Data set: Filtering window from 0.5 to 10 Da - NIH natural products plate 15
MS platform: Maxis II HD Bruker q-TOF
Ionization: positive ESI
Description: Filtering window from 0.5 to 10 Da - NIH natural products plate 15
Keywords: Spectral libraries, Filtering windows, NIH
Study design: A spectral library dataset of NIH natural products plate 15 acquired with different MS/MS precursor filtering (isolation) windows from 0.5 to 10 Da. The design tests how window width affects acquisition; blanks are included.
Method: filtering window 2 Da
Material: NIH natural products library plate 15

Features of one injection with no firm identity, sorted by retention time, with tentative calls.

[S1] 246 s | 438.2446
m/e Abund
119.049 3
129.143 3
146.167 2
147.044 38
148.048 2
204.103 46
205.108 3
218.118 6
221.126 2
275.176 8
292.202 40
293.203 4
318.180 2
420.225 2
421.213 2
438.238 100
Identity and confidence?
Likely Dicoumaroyl Spermidine, O=C(C=Cc1ccc(O)cc1)NCCCCNCCCNC(=O)C=Cc1ccc(O)cc1 (C25H31N3O4, [M+H]+). Confidence 0.78.
Peak formulas, by exact mass: 119.049: C8H7O+ (piece *C=Cc1ccc(O)cc1) | 147.044: C9H7O2+ coumaroyl acylium | 204.103: C12H14NO2+ (piece *CCCNC(=O)C=Cc1ccc(O)cc1) | 218.118: C13H16NO2+ (piece *CCCCNC(=O)C=Cc1ccc(O)cc1) | 275.176: C16H23N2O2+ | 292.202: C16H26N3O2+ | 438.238: C25H32N3O4+ precursor
Chance of each structure for C25H31N3O4 [M+H]+: Dicoumaroyl Spermidine, O=C(C=Cc1ccc(O)cc1)NCCCCNCCCNC(=O)C=Cc1ccc(O)cc1: 78% | O=C1CC(c2ccc(O)cc2)NCCCN(C(=O)C=Cc2ccc(O)cc2)CCCCN1: 7% | not listed: 15%

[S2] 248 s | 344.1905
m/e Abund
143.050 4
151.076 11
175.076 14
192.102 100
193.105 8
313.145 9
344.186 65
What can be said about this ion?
Ion formula probably C20H26NO4+. Confidence 0.80.
Peak formulas, by exact mass: 151.076: C9H11O2+ | 175.076: C11H11O2+ | 192.102: C11H14NO2+ | 313.145: C19H21O4+ (loss of CH5N) | 344.186: C20H26NO4+ precursor

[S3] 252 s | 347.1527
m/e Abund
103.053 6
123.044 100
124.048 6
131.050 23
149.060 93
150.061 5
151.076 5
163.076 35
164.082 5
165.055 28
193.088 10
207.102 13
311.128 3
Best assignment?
Ion formula probably C19H23O6+. This scan alone may not settle the call. Confidence 0.70.
Peak formulas, by exact mass: 103.053: C8H7+ | 123.044: C7H7O2+ | 131.050: C9H7O+ | 149.060: C9H9O2+ | 151.076: C9H11O2+ | 163.076: C10H11O2+ | 165.055: C9H9O3+ | 193.088: C11H13O3+ | 207.102: C12H15O3+
Chance of each structure for C19H22O6 [M+H]+: Hirsutanonol, O=C(CCc1ccc(O)c(O)c1)CC(O)CCc1ccc(O)c(O)c1: 15% | 1,7-bis(3,4-dihydroxyphenyl)-6-hydroxyheptan-3-one, O=C(CCc1ccc(O)c(O)c1)CCC(O)Cc1ccc(O)c(O)c1: 13% | not listed: 72%

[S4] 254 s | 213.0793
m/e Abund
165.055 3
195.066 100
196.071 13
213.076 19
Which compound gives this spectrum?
Formula candidates: C11H9N4O+, score 0.15.

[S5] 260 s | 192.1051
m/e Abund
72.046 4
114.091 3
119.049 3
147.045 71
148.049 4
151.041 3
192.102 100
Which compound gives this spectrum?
Ion formula probably C11H14NO2+. Confidence 0.85.
Peak formulas, by exact mass: 72.046: C3H6NO+ | 119.049: C8H7O+ (loss of C3H7NO) | 147.045: C9H7O2+ (loss of C2H7N) | 192.102: C11H14NO2+ precursor

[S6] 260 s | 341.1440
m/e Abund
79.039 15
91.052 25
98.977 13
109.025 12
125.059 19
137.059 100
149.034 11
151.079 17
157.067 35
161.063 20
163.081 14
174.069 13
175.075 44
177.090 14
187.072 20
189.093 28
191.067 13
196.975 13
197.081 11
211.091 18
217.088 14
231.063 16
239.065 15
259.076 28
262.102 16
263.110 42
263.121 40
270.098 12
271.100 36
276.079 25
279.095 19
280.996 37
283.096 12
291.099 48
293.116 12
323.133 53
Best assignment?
Neutral losses: H2O to 323.133. Low-mass fragments fit 79.039 C2H7O3+.

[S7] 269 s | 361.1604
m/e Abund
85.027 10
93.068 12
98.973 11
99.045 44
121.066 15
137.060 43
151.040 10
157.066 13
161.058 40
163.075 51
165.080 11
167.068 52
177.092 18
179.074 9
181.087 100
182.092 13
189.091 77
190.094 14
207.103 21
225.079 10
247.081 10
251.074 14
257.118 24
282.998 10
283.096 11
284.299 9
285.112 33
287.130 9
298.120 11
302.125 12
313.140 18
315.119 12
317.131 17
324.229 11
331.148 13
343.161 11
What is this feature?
Neutral losses: CH2O to 331.148, C2H6O to 315.119. Formula candidates: C13H26N2NaO8+, score 0.14.

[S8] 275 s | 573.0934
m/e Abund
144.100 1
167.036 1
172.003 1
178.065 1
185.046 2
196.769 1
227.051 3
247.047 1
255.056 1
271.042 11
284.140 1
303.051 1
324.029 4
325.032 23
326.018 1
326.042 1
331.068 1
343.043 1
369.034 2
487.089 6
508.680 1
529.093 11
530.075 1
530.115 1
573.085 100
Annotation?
Tentatively Quercetin 3-O-malonylglucoside, O=C(O)CC(=O)OCC1OC(Oc2c(-c3ccc(O)c(O)c3)oc3cc(O)cc(O)c3c2=O)C(O)C(O)C1O or a related isomer (C24H22O15, [M+Na]+). Likely class: Flavonoids. Confidence 0.53.
Peak formulas, by exact mass: 167.036: C8H7O4+ | 185.046: C8H9O5+ | 271.042: C9H12NaO8+ | 303.051: C15H11O7+ | 325.032: C15H10NaO7+ | 529.093: C23H22NaO13+ (loss of CO2) | 573.085: C24H22NaO15+ precursor
Chance of each structure for C24H22O15 [M+Na]+: Quercetin 3-O-malonylglucoside, O=C(O)CC(=O)OCC1OC(Oc2c(-c3ccc(O)c(O)c3)oc3cc(O)cc(O)c3c2=O)C(O)C(O)C1O: 53% | O=C(O)CC(=O)OC1C(O)C(CO)OC(Oc2c(-c3ccc(O)c(O)c3)oc3cc(O)cc(O)c3c2=O)C1O: 7% | O=C(O)CC(=O)OC1C(Oc2c(-c3ccc(O)c(O)c3)oc3cc(O)cc(O)c3c2=O)OC(CO)C(O)C1O: 5% | not listed: 35%

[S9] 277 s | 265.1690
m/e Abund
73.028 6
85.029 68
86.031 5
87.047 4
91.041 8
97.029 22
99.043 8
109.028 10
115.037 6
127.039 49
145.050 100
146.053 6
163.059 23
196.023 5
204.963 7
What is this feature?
Low-mass fragments fit 73.028 C3H5O2+.

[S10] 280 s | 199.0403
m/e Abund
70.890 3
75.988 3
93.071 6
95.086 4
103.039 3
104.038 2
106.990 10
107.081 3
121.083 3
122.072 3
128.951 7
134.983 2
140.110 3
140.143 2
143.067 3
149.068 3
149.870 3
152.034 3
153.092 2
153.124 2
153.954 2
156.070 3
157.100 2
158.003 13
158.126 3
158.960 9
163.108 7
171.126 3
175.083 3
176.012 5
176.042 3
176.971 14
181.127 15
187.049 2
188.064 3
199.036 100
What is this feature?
No annotation.

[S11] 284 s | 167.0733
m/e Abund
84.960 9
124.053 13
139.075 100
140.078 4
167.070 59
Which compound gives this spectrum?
Likely formula C9H10O3 ([M+H]+, ion C9H11O3+). Confidence 0.88.
Peak formulas, by exact mass: 139.075: C8H11O2+ (loss of CO) | 167.070: C9H11O3+ precursor
Chance of each structure for C9H10O3 [M+H]+: 3,4-Dimethoxybenzaldehyde, COc1ccc(C=O)cc1OC: 23% | 3,5-Dimethoxybenzaldehyde, COc1cc(C=O)cc(OC)c1: 9% | 2,5-Dimethoxybenzaldehyde, COc1ccc(OC)c(C=O)c1: 6% | not listed: 62%

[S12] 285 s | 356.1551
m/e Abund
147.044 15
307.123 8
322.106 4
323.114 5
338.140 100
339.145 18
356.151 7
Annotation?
Formula candidates: C17H26NO5S+, score 0.19. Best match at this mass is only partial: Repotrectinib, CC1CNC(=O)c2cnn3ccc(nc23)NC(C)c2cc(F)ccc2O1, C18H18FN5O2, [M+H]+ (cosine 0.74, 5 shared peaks).

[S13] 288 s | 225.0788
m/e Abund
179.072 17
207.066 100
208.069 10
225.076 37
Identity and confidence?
Likely formula C11H12O5 ([M+H]+, ion C11H13O5+). Confidence 0.85.
Peak formulas, by exact mass: 179.072: C10H11O3+ (loss of CH2O2) | 207.066: C11H11O4+ (loss of H2O) | 225.076: C11H13O5+ precursor

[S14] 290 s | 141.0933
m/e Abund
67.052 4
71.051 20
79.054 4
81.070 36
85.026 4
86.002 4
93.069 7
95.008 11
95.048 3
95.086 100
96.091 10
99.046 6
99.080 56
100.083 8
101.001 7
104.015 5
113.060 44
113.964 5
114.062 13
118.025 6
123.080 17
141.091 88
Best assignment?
Likely formula C8H12O2 ([M+H]+, ion C8H13O2+). Confidence 0.78.
Peak formulas, by exact mass: 79.054: C6H7+ (loss of C2H6O2) | 81.070: C6H9+ (loss of C2H4O2) | 93.069: C7H9+ (loss of CH4O2) | 95.086: C7H11+ (loss of CH2O2) | 99.080: C6H11O+ (loss of C2H2O) | 113.060: C6H9O2+ (loss of C2H4) | 123.080: C8H11O+ (loss of H2O) | 141.091: C8H13O2+ precursor

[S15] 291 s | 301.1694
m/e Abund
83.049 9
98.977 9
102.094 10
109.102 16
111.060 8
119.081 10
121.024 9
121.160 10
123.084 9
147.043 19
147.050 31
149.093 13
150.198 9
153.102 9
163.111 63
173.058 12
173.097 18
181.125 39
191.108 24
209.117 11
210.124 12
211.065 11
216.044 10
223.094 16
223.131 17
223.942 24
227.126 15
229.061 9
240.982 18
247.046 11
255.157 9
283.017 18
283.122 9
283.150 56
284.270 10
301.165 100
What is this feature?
Low-mass fragments fit 109.102 C8H13+.

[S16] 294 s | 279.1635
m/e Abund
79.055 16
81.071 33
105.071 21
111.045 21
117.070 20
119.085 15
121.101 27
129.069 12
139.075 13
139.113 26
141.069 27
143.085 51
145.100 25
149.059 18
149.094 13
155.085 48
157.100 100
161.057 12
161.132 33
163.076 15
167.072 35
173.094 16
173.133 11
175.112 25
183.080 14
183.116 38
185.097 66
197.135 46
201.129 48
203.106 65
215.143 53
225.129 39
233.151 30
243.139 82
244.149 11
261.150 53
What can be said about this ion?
Ion formula probably C16H23O4+. Confidence 0.80.
Peak formulas, by exact mass: 79.055: C6H7+ | 81.071: C6H9+ | 105.071: C8H9+ | 111.045: C6H7O2+ | 117.070: C9H9+ | 119.085: C9H11+ | 121.101: C9H13+ | 129.069: C10H9+ | 139.075: C8H11O2+ | 139.113: C9H15O+ | 143.085: C11H11+ | 145.100: C11H13+ | 157.100: C12H13+ | 161.132: C12H17+ | 163.076: C10H11O2+ | 173.133: C13H17+ | 175.112: C12H15O+ | 183.080: C13H11O+ (loss of C3H12O3) | 183.116: C14H15+ (loss of C2H8O4) | 185.097: C13H13O+ (loss of C3H10O3) | 201.129: C14H17O+ (loss of C2H6O3) | 203.106: C13H15O2+ (loss of C3H8O2) | 215.143: C15H19O+ (loss of CH2O2 + H2O) | 225.129: C16H17O+ (loss of 3 H2O) | 243.139: C16H19O2+ (loss of 2 H2O) | 261.150: C16H21O3+ (loss of H2O)
